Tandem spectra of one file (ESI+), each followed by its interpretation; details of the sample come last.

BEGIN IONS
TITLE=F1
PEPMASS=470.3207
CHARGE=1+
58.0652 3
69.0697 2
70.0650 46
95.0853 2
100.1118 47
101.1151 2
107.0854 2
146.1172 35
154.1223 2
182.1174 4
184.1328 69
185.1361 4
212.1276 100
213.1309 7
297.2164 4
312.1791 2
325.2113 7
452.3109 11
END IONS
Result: C24H44N3O6+; most likely C24H43N3O6 as [M+H]+. No structure assigned. Likely class: Carboxylic acids and derivatives. Estimated probability 0.81. Retention 4.9 min.
Peak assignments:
70.0650: C4H8N+
100.1118: C6H14N+
146.1172: C7H16NO2+
182.1174: C10H16NO2+
184.1328: C10H18NO2+
212.1276: C11H18NO3+
297.2164: C16H29N2O3+
325.2113: C17H29N2O4+
452.3109: C24H42N3O5+ loss of H2O

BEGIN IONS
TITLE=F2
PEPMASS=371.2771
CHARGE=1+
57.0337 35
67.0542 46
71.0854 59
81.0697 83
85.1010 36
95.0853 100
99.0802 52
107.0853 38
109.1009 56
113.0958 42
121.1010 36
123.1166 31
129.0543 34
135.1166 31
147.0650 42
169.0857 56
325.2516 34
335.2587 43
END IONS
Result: C21H39O5+; most likely C21H38O5 as [M+H]+. No structure assigned. Estimated probability 0.75. Retention 5.0 min.
Peak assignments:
57.0337: C3H5O+
67.0542: C5H7+
71.0854: C5H11+
81.0697: C6H9+
85.1010: C6H13+
95.0853: C7H11+
99.0802: C6H11O+
107.0853: C8H11+
109.1009: C8H13+
113.0958: C7H13O+
121.1010: C9H13+
123.1166: C9H15+
129.0543: C6H9O3+
135.1166: C10H15+
147.0650: C6H11O4+
169.0857: C9H13O3+
335.2587: C21H35O3+ loss of 2 H2O

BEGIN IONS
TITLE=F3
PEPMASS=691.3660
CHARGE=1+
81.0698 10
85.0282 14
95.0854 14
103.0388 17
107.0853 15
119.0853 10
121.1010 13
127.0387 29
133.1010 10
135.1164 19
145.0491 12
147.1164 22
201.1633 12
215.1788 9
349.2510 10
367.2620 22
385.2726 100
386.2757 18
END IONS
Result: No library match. Candidate ion formulas, none certain: C37H55O12+ (95% of fragment height). If right, neutral C37H54O12, [M+H]+. Under C37H55O12+: main product ions: 385.2726 C25H37O3+, 367.2620 C25H35O2+, 349.2510 C25H33O+, 215.1788 C16H23+, 201.1633 C15H21+, 147.1164 C11H15+, 145.0491 C6H9O4+, 135.1164 C10H15+, 133.1010 C10H13+, 127.0387 C6H7O3+, 121.1010 C9H13+, 119.0853 C9H11+, 107.0853 C8H11+, 103.0388 C4H7O3+, 95.0854 C7H11+, 85.0282 C4H5O2+, 81.0698 C6H9+. Losses from the precursor: C12H20O10 to 367.2620. Retention 5.1 min.

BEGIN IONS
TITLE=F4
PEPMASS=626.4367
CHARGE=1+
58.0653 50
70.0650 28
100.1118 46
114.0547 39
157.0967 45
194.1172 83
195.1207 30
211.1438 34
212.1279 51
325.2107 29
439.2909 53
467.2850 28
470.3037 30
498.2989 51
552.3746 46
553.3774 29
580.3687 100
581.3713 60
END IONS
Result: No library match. No confident formula. Low-mass fragments fit 157.0967 C7H13N2O2+, 114.0547 C5H8NO2+, 100.1118 C6H14N+, 70.0650 C4H8N+, 58.0653 C3H8N+. Possible markers: 70.0650 (proline immonium). Retention 5.1 min.

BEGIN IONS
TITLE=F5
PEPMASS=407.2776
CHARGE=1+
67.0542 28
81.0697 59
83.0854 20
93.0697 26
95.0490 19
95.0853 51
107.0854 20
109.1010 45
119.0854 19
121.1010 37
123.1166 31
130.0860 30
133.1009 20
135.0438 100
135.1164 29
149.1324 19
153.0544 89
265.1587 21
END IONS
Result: C24H39O5+; most likely C24H38O5 as [M+H]+. No structure assigned. Estimated probability 0.77. Retention 5.2 min.
Peak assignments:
67.0542: C5H7+
81.0697: C6H9+
83.0854: C6H11+
93.0697: C7H9+
95.0490: C6H7O+
95.0853: C7H11+
107.0854: C8H11+
109.1010: C8H13+
119.0854: C9H11+
121.1010: C9H13+
123.1166: C9H15+
133.1009: C10H13+
135.0438: C8H7O2+
135.1164: C10H15+
149.1324: C11H17+
153.0544: C8H9O3+

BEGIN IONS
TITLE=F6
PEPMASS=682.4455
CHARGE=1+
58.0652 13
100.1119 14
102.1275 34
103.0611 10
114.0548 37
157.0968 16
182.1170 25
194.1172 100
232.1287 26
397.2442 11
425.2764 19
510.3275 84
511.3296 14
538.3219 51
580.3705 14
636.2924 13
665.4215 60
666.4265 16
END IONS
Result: C33H60N7O8+; most likely C33H56N6O8 as [M+NH4]+. No structure assigned. Estimated probability 0.81. Retention 5.2 min.
Peak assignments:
58.0652: C3H8N+
100.1119: C6H14N+
102.1275: C6H16N+
114.0548: C5H8NO2+
157.0968: C7H13N2O2+
182.1170: C10H16NO2+
194.1172: C11H16NO2+
232.1287: C9H18N3O4+
397.2442: C19H33N4O5+
510.3275: C25H44N5O6+
538.3219: C26H44N5O7+
580.3705: C29H50N5O7+
665.4215: C33H57N6O8+ loss of NH3

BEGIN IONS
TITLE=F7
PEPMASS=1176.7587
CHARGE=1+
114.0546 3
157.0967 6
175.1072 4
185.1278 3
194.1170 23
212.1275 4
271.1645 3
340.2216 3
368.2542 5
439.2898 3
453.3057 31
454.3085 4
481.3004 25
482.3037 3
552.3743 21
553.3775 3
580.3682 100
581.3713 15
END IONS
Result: Composition C58H102N11O14+; not identified further. Another ion of the same compound would help confirm this. Much of the strong signal is not assigned to this ion. Retention 5.2 min.

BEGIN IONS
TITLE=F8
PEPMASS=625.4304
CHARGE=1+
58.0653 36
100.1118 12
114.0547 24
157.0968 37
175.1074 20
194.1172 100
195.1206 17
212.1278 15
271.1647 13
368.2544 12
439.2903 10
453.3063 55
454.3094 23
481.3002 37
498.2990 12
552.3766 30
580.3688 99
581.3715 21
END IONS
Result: C31H57N6O7+; most likely C31H53N5O7 as [M+NH4]+. No structure assigned. Estimated probability 0.77. Retention 5.2 min.
Chance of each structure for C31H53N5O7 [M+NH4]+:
CCC(C)C1NC(=O)C2CCCN2C(=O)C(C(C)CC)OC(=O)CCNC(=O)C(C)N(C)C(=O)C(C(C)CC)N(C)C1=O: 0.19
something else: 0.81
Peak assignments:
58.0653: C3H8N+
100.1118: C6H14N+
114.0547: C5H8NO2+
157.0968: C7H13N2O2+
175.1074: C7H15N2O3+
194.1172: C11H16NO2+
212.1278: C11H18NO3+
271.1647: C13H23N2O4+
368.2544: C19H34N3O4+
439.2903: C22H39N4O5+
453.3063: C23H41N4O5+
481.3002: C24H41N4O6+
580.3688: C29H50N5O7+ loss of C2H7N

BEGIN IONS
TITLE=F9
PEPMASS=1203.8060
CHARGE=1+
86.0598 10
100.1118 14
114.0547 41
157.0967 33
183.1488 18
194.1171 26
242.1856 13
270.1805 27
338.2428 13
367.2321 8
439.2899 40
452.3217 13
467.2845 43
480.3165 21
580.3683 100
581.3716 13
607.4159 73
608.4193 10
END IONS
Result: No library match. No confident formula. Low-mass fragments fit 157.0967 C7H13N2O2+, 114.0547 C5H8NO2+, 100.1118 C6H14N+, 86.0598 C4H8NO+. Retention 5.3 min.

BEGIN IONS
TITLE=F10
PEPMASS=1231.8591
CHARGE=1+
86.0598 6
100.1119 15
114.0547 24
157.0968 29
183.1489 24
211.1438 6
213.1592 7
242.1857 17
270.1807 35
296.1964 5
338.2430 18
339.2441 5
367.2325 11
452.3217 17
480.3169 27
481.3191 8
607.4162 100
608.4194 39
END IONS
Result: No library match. No confident formula. Low-mass fragments fit 157.0968 C7H13N2O2+, 114.0547 C5H8NO2+, 100.1119 C6H14N+, 86.0598 C4H8NO+. Retention 5.3 min.

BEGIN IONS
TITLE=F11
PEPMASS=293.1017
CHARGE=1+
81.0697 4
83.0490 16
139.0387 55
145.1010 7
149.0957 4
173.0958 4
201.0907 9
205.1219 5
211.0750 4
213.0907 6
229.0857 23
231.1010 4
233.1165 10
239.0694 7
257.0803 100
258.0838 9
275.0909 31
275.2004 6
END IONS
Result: Likely Altenuene, COc1cc(O)c2c(c1)C1=CC(O)C(O)CC1(C)OC2=O (C15H16O6, [M+H]+). Estimated probability 0.88. Retention 5.3 min.
Chance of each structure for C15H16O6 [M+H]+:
Altenuene, COc1cc(O)c2c(c1)C1=CC(O)C(O)CC1(C)OC2=O: 0.88
something else: 0.12
Peak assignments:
81.0697: C6H9+
83.0490: C5H7O+
139.0387: C7H7O3+
145.1010: C11H13+
173.0958: C12H13O+
201.0907: C13H13O2+ loss of C2H4O4
205.1219: C13H17O2+ loss of C2O4
213.0907: C14H13O2+ loss of CH4O4
229.0857: C14H13O3+ loss of CH2O2 + H2O
231.1010: C14H15O3+ loss of CH2O3
239.0694: C15H11O3+ loss of 3 H2O
257.0803: C15H13O4+ loss of 2 H2O
275.0909: C15H15O5+ loss of H2O

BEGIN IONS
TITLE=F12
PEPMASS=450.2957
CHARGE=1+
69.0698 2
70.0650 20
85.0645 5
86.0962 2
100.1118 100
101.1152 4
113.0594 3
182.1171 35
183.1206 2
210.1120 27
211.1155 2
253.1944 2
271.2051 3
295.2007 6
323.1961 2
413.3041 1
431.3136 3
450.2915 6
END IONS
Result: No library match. Candidate ion formulas, none certain: C24H40N3O5+ (85% of fragment height). Low-mass fragments fit 100.1118 C6H14N+, 70.0650 C4H8N+. Possible markers: 70.0650 (proline immonium). Retention 5.3 min.

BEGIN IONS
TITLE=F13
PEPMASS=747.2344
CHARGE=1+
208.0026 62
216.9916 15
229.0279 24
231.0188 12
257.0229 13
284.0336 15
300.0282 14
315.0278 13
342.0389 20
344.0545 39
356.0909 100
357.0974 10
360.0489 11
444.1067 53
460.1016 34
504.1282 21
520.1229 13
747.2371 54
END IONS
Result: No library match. No confident formula. Retention 5.4 min.

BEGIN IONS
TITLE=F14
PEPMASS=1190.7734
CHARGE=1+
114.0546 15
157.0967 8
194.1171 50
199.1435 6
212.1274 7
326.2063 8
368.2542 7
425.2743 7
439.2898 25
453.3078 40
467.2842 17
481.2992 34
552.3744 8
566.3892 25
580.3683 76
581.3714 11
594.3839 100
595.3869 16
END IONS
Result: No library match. No confident formula. Low-mass fragments fit 157.0967 C7H13N2O2+, 114.0546 C5H8NO2+. Retention 5.4 min.

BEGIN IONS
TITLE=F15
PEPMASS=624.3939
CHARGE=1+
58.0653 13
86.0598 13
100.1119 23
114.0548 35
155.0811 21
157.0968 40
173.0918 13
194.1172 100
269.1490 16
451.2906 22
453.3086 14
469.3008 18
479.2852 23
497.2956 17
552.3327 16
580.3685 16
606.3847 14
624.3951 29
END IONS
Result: [M+H]+ of C31H53N5O8; a weak lead is CCC(C)C1NC(=O)C2CCCN2C(=O)C(CC(C)(C)O)OC(=O)CCNC(=O)C(C)N(C)C(=O)C(C(C)CC)N(C)C1=O or something close to it. Likely class: Peptidomimetics. Estimated probability 0.51. Retention 5.5 min.
Peak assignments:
58.0653: C3H8N+
86.0598: C4H8NO+
100.1119: C6H14N+
114.0548: C5H8NO2+
155.0811: C7H11N2O2+
157.0968: C7H13N2O2+
173.0918: C7H13N2O3+
194.1172: C11H16NO2+
269.1490: C13H21N2O4+
451.2906: C23H39N4O5+
453.3086: C28H41N2O3+
469.3008: C23H41N4O6+
479.2852: C24H39N4O6+
497.2956: C24H41N4O7+
580.3685: C29H50N5O7+ loss of C2H4O
606.3847: C31H52N5O7+ loss of H2O
624.3951: precursor

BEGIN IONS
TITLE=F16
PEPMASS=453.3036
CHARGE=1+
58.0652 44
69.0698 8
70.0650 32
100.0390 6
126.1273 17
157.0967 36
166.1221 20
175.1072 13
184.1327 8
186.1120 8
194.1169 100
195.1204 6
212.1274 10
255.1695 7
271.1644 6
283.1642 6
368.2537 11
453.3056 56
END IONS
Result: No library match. No confident formula. Low-mass fragments fit 166.1221 C10H16NO+, 157.0967 C7H13N2O2+, 126.1273 C8H16N+, 100.0390 C4H6NO2+, 70.0650 C4H8N+, 69.0698 C5H9+, 58.0652 C3H8N+. Possible markers: 70.0650 (proline immonium). Retention 5.5 min.

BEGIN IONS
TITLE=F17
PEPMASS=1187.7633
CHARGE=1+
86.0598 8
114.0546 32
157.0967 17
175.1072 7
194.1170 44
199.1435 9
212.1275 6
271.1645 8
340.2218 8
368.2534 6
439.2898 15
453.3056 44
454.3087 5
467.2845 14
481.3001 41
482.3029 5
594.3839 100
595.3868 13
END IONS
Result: Tentative composition C60H103N10O14+. Estimated probability 0.81. Retention 5.5 min.
Peak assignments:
86.0598: C4H8NO+
114.0546: C5H8NO2+
157.0967: C7H13N2O2+
175.1072: C7H15N2O3+
194.1170: C11H16NO2+
199.1435: C10H19N2O2+
212.1275: C11H18NO3+
271.1645: C13H23N2O4+
340.2218: C17H30N3O4+

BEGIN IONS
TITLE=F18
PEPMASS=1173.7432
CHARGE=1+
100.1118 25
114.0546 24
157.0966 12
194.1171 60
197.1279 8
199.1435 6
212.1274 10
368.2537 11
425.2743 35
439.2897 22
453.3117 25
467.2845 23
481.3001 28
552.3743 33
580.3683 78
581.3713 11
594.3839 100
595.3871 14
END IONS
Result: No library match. No confident formula. Low-mass fragments fit 157.0966 C7H13N2O2+, 114.0546 C5H8NO2+, 100.1118 C6H14N+. Retention 5.5 min.

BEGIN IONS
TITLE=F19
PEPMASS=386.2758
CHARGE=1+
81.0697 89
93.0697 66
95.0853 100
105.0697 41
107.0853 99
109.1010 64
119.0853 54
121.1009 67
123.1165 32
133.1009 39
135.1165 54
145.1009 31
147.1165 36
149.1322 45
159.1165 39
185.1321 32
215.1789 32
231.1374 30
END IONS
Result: Tentative composition C25H37O3+. The selected precursor is its M+1 isotope peak. Estimated probability 0.56. Retention 5.6 min.

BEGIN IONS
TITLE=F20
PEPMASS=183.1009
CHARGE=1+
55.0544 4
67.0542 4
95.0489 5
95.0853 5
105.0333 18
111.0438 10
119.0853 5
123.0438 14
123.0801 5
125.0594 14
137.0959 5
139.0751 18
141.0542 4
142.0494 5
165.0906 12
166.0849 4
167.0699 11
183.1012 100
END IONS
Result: C10H15O3+; most likely C10H14O3 as [M+H]+. No structure assigned. Estimated probability 0.82. Retention 5.6 min.
Peak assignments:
55.0544: C4H7+
67.0542: C5H7+
95.0489: C6H7O+ loss of C4H8O2
95.0853: C7H11+ loss of C3H4O3
105.0333: C7H5O+ loss of C3H10O2
111.0438: C6H7O2+ loss of C4H8O
119.0853: C9H11+ loss of CH2O2 + H2O
123.0438: C7H7O2+ loss of C3H8O
123.0801: C8H11O+ loss of C2H4O2
125.0594: C7H9O2+ loss of C3H6O
137.0959: C9H13O+ loss of CH2O2
139.0751: C8H11O2+ loss of C2H4O
141.0542: C7H9O3+ loss of C3H6
165.0906: C10H13O2+ loss of H2O
167.0699: C9H11O3+ loss of CH4
183.1012: precursor

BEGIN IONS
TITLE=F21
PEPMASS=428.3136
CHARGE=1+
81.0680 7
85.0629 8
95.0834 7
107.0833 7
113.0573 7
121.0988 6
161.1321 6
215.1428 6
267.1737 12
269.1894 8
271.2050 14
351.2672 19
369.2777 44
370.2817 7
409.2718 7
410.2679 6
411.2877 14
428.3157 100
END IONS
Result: Tentative composition C27H42NO3+. This scan alone may not settle the call. Estimated probability 0.89. Retention 5.7 min.
Peak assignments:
161.1321: C12H17+
215.1428: C15H19O+
267.1737: C19H23O+
269.1894: C19H25O+
271.2050: C19H27O+
351.2672: C25H35O+ loss of C2H7NO2
369.2777: C25H37O2+ loss of C2H5NO
411.2877: C27H39O3+ loss of NH3
428.3157: precursor

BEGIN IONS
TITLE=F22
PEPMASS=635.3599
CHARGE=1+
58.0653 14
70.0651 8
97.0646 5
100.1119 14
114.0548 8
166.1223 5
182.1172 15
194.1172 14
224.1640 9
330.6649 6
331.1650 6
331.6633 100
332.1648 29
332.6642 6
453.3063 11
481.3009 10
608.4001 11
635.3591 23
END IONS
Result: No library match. No confident formula. Low-mass fragments fit 114.0548 C5H8NO2+, 100.1119 C6H14N+, 97.0646 C6H9O+, 70.0651 C4H8N+, 58.0653 C3H8N+. Retention 5.8 min.

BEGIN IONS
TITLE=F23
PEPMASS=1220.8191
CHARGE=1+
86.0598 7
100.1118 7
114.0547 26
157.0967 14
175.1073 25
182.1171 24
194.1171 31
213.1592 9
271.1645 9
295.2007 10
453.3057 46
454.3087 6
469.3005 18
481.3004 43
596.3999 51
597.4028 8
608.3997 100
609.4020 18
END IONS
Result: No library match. No confident formula. Low-mass fragments fit 157.0967 C7H13N2O2+, 114.0547 C5H8NO2+, 100.1118 C6H14N+, 86.0598 C4H8NO+. Retention 5.9 min.

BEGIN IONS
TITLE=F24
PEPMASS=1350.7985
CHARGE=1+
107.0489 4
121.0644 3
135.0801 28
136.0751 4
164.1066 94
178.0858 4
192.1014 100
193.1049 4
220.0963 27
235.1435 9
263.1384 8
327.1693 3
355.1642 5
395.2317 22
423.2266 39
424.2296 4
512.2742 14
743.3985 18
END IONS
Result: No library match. No confident formula. Low-mass fragments fit 164.1066 C10H14NO+, 135.0801 C9H11O+. Retention 6.0 min.

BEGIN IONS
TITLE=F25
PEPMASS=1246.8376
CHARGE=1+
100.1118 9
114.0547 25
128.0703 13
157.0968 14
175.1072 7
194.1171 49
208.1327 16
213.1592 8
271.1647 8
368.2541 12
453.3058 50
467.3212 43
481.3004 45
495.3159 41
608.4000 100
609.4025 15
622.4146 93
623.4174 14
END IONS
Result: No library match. No confident formula. Low-mass fragments fit 157.0968 C7H13N2O2+, 128.0703 C6H10NO2+, 114.0547 C5H8NO2+, 100.1118 C6H14N+. Retention 6.0 min.

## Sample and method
Organism or sample type: Alternaria
Acquired on: Q Exactive
Material: fungal culture extract
Method: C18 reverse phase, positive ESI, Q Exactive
Extract: ethyl acetate
Time: 3 weeks
Dataset: Chemical and Genetic Fungal Diversity
